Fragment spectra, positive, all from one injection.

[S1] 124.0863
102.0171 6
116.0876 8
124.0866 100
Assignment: Ion formula probably C6H10N3+. A better scan would help confirm this. Eluted at 544 s.

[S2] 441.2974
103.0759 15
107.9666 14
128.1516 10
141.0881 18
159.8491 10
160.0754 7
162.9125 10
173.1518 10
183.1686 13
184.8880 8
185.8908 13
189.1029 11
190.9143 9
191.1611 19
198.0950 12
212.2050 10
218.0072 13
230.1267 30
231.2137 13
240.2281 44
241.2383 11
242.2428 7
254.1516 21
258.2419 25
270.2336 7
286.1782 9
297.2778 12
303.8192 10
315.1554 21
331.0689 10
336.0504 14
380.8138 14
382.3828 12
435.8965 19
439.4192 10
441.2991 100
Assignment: The ion is C26H42NaO4+. Another ion of the same compound would help confirm this. Much of the strong signal is not assigned to this ion. Eluted at 548 s.

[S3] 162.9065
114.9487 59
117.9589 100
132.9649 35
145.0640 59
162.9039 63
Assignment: Reads as inorganic or metal-containing ion. A better scan would help confirm this. Eluted at 551 s.

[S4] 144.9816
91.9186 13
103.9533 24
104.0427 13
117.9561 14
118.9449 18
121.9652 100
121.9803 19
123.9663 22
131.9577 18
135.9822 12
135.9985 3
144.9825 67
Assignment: Reads as iron adduct ion (FeC3H7NO2+). A better scan would help confirm this. Eluted at 556 s.

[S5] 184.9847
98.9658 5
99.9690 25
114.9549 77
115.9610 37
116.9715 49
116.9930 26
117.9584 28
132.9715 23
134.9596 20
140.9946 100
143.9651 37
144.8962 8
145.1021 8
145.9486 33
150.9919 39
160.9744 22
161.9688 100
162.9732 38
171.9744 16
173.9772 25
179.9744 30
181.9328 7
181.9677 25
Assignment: Reads as inorganic or metal-containing ion. A better scan would help confirm this. Eluted at 558 s.

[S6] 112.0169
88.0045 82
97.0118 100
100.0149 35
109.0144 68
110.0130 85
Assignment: Ion formula probably CH7NO3P+. A better scan would help confirm this. Much of the strong signal is not assigned to this ion. Eluted at 575 s.

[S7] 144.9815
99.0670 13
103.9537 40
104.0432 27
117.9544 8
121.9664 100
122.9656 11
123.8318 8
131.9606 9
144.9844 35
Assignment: Reads as inorganic or metal-containing ion. Eluted at 582 s.

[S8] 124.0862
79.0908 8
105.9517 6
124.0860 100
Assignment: The ion is C6H10N3+. A better scan would help confirm this. Eluted at 583 s.

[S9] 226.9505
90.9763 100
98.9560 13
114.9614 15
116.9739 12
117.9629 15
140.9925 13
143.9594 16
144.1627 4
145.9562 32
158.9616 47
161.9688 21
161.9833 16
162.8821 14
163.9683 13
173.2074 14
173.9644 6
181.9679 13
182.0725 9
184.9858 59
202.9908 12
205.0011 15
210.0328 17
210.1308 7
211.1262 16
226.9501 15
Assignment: Reads as inorganic or metal-containing ion. A better scan would help confirm this. Eluted at 591 s.

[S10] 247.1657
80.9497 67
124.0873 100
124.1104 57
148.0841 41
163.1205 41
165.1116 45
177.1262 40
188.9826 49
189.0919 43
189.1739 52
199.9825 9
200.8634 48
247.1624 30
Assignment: Ion formula probably C12H19N6+. A better scan would help confirm this. Much of the strong signal is not assigned to this ion. Eluted at 593 s.

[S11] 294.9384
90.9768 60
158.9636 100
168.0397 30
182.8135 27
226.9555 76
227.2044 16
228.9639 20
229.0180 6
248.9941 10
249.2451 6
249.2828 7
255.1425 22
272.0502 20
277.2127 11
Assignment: Reads as salt cluster ion (C4O4F6Na3+). Eluted at 595 s.

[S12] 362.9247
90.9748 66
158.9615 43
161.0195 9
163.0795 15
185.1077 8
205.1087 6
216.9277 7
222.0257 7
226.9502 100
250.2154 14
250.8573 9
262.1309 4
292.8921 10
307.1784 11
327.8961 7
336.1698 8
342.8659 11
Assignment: Reads as inorganic or metal-containing ion. Eluted at 597 s.

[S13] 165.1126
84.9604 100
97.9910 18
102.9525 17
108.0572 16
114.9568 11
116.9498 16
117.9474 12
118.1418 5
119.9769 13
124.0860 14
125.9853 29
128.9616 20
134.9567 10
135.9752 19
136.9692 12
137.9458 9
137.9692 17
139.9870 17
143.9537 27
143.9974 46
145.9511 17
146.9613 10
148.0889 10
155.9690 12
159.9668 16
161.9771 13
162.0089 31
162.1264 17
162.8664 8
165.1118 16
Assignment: Ion formula probably C8H13N4+. A better scan would help confirm this. Much of the strong signal is not assigned to this ion. Eluted at 597 s.

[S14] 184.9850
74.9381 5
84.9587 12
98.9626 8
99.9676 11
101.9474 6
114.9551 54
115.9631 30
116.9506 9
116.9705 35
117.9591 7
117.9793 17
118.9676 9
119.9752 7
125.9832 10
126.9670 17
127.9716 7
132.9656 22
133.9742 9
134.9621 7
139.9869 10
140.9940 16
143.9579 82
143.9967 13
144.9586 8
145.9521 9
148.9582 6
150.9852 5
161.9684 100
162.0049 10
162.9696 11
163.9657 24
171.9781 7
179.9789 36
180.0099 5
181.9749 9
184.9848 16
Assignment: Reads as inorganic or metal-containing ion. A better scan would help confirm this. Eluted at 598 s.

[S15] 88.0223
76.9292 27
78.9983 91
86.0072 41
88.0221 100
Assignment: The ion is C3H6NS+. A better scan would help confirm this. Eluted at 599 s.

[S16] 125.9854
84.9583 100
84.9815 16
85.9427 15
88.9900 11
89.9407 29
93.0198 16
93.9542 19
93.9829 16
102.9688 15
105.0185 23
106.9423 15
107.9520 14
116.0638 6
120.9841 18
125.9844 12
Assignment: Reads as calcium adduct ion (CaC3H4NO2+). A better scan would help confirm this. Eluted at 599 s.

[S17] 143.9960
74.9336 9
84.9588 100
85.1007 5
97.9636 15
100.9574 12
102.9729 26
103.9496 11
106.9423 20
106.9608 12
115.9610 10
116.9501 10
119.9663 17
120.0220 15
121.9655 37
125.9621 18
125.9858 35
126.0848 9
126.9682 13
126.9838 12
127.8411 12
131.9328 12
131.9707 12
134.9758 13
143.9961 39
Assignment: Reads as inorganic or metal-containing ion. A better scan would help confirm this. Eluted at 600 s.

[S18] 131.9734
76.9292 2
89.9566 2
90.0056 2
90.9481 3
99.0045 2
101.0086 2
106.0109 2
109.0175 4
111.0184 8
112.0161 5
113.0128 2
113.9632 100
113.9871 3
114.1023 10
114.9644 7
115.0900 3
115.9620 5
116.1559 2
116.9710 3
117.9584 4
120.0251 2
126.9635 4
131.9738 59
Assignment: Reads as inorganic or metal-containing ion. Eluted at 600 s.

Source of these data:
Study organism: Homo sapiens
Mass spectrometer: maXis
Method: UPLC-Q-TOF maXis positive mode
Material: personal beauty product
Study: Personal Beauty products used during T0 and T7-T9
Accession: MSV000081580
